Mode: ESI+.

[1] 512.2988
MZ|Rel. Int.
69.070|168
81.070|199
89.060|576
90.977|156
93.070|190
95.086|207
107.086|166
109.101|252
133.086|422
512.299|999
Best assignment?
Tentative composition C23H47NO9P+. This spectrum alone may not be enough to confirm it. Estimated probability 0.70. Retention 6.5 min.
Assigned peaks: 512.299: precursor; 133.086: C6H13O3+; 109.101: C8H13+; 107.086: C8H11+; 95.086: C7H11+; 93.070: C7H9+; 89.060: C4H9O2+; 81.070: C6H9+; 69.070: C5H9+

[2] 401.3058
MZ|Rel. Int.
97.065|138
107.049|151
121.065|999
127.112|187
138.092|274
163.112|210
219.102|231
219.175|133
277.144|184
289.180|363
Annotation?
Tentative composition C26H41O3+. Estimated probability 0.84. Retention 6.6 min.
Assigned peaks: 289.180: C18H25O3+ loss of C8H16; 219.175: C15H23O+ loss of C11H18O2; 219.102: C13H15O3+ loss of C13H26; 163.112: C11H15O+; 127.112: C8H15O+; 121.065: C8H9O+; 107.049: C7H7O+; 97.065: C6H9O+

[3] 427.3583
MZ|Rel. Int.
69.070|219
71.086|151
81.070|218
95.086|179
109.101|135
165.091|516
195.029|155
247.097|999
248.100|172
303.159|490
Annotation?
The ion is C29H47O2+. This scan alone may not settle the call. Much of the strong signal is not assigned to this ion. Retention 6.9 min.

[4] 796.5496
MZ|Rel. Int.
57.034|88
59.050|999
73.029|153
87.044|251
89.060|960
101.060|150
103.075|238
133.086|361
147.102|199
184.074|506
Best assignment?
Tentative composition C44H79NO9P+. This spectrum alone may not be enough to confirm it. Estimated probability 0.64. Retention 7.2 min.
Assigned peaks: 184.074: C5H15NO4P+; 147.102: C7H15O3+; 103.075: C5H11O2+; 101.060: C5H9O2+; 87.044: C4H7O2+; 73.029: C3H5O2+; 59.050: C3H7O+; 57.034: C3H5O+

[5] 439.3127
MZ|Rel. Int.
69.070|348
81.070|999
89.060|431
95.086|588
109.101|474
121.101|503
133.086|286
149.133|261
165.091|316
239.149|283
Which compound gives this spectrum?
Low-mass fragments fit 165.091 C10H13O2+, 149.133 C11H17+, 133.086 C6H13O3+, 121.101 C9H13+, 109.101 C8H13+, 95.086 C7H11+, 89.060 C4H9O2+, 81.070 C6H9+, 69.070 C5H9+. Possible markers: 133.086 (polyethylene glycol unit), 89.060 (polyethylene glycol unit). Retention 7.6 min.

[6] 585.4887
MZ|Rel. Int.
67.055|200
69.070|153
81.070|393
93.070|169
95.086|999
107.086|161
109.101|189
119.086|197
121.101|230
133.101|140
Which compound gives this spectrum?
Likely formula C38H66O5 ([M+H-H2O]+, ion C38H65O4+). Estimated probability 0.88. Retention 8.0 min.
Assigned peaks: 133.101: C10H13+; 121.101: C9H13+; 119.086: C9H11+; 109.101: C8H13+; 107.086: C8H11+; 95.086: C7H11+; 93.070: C7H9+; 81.070: C6H9+; 69.070: C5H9+; 67.055: C5H7+

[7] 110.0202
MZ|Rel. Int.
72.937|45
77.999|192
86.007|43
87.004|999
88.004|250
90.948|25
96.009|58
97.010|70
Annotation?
Likely magnesium adduct ion: MgC2H4N3O+. This scan alone may not settle the call. Estimated probability 0.89. Retention 8.2 min.

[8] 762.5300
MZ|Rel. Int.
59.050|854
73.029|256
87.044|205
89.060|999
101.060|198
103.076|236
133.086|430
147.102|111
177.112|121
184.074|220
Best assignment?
Low-mass fragments fit 147.102 C7H15O3+, 133.086 C6H13O3+, 103.076 C5H11O2+, 101.060 C5H9O2+, 89.060 C4H9O2+, 87.044 C4H7O2+, 73.029 C3H5O2+, 59.050 C3H7O+. Possible markers: 133.086 (polyethylene glycol unit), 89.060 (polyethylene glycol unit). Retention 8.3 min.

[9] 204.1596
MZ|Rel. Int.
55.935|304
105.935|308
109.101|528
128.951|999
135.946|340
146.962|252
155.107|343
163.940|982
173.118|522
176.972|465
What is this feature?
Tentative composition C10H22NO3+. This spectrum alone may not be enough to confirm it. Much of the strong signal is not assigned to this ion. Retention 8.9 min.

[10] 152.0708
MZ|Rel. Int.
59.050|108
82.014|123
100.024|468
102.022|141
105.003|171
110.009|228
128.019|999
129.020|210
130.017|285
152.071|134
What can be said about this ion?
The ion is C8H10NO2+. Much of the strong signal is not assigned to this ion. Retention 9.0 min.

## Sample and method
Organism or sample type: Mus musculus
Instrument: Q Exactive
Study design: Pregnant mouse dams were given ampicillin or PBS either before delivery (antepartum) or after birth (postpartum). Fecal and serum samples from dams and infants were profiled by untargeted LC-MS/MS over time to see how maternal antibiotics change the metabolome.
Material: feces
Method: C18 positive mode DDA Q Exactive
Dataset: Maternal Infant Mouse Antibiotics
MassIVE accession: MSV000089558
